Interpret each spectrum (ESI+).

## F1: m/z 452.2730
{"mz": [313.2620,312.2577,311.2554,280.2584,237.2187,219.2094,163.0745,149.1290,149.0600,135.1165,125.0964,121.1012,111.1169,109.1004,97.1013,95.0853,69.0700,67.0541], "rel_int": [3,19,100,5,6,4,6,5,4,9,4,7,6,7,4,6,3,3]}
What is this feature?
Precursor loses C2H8NO4P to 311.2554. Fragments with one fitting formula: 111.1169 C8H15+. Elutes at 358 s.

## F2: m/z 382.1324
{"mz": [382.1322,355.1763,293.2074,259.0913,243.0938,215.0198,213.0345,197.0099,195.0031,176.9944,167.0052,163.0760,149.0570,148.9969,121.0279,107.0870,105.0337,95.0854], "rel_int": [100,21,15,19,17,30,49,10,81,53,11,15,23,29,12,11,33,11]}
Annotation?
Fragments with one fitting formula: 107.0870 C8H11+. Elutes at 353 s.

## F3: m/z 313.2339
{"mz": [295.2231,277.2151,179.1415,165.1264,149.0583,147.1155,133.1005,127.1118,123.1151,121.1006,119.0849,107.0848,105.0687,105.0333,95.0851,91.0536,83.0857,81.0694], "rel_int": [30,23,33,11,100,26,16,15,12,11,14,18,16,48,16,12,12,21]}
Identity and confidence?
Precursor loses H2O to 295.2231. Fragments with one fitting formula: 83.0857 C6H11+. Elutes at 355 s.

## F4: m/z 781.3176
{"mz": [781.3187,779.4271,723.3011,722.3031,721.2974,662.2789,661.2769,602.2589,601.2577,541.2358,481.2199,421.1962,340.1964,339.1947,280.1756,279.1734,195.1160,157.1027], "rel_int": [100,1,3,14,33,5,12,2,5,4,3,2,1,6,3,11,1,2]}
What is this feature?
Precursor loses C2H4O2 to 721.2974, C6H12O6 to 601.2577. Elutes at 341 s.

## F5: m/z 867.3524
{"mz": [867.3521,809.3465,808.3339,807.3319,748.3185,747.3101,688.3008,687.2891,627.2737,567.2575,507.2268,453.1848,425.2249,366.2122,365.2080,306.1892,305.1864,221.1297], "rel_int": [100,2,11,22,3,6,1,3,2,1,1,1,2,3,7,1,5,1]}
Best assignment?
Precursor loses C2H4O2 to 807.3319, C6H12O6 to 687.2891. Elutes at 352 s.

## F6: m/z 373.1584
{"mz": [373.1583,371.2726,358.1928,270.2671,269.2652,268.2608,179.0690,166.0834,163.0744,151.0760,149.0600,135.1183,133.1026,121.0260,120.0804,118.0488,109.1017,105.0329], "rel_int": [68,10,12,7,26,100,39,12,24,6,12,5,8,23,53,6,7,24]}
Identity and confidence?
Fragments with one fitting formula: 135.1183 C10H15+, 133.1026 C10H13+, 109.1017 C8H13+. Elutes at 352 s.

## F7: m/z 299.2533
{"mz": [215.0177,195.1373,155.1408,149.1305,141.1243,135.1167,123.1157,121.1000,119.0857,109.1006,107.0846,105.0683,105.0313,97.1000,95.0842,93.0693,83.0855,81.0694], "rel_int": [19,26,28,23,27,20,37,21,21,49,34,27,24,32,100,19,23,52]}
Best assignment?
Fragments with one fitting formula: 83.0855 C6H11+. Elutes at 373 s.

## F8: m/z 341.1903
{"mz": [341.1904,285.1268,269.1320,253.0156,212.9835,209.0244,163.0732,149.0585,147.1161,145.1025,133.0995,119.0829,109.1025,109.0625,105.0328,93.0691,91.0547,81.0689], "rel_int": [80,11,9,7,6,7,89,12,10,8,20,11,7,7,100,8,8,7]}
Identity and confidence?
Precursor loses C4H8 to 285.1268. Fragments with one fitting formula: 145.1025 C11H13+, 109.1025 C8H13+, 91.0547 C7H7+. Elutes at 354 s.

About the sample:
Organism or sample type: Homo sapiens
Instrument: maXis
Preparation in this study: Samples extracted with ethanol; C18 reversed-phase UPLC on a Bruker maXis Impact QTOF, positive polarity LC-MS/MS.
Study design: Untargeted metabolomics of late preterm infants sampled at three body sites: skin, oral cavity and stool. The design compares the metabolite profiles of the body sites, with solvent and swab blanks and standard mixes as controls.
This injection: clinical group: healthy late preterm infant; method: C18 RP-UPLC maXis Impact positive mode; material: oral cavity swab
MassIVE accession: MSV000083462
